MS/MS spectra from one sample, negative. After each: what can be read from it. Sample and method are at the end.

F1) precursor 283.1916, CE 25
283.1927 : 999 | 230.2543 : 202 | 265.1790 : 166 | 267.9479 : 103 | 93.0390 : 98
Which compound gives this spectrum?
Best ion formula, uncertain: C16H27O4-. The spectrum may be mixed. Retention 0.3 min.

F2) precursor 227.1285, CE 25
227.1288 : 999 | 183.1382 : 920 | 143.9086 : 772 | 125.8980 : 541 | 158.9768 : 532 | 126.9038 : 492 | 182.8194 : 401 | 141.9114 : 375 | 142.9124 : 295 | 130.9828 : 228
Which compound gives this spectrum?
Best ion formula, uncertain: C12H19O4-. The spectrum may be mixed. Retention 0.3 min.

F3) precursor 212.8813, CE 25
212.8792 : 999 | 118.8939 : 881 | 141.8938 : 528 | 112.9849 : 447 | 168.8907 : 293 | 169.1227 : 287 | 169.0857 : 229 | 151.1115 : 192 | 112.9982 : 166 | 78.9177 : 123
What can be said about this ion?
Likely inorganic or metal-containing ion. (p = 0.80) The spectrum may be mixed. Retention 0.3 min.

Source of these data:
Acquired on: Thermo Q Exactive Plus Orbitrap
Method: negative mode, reversed phase C18
Run type: pooled QC
Run details: material: Liver; chromatography: Reversed phase; ACQUITY UPLC CSH C18 (100 x 2.1mm,1.7um)
Dataset: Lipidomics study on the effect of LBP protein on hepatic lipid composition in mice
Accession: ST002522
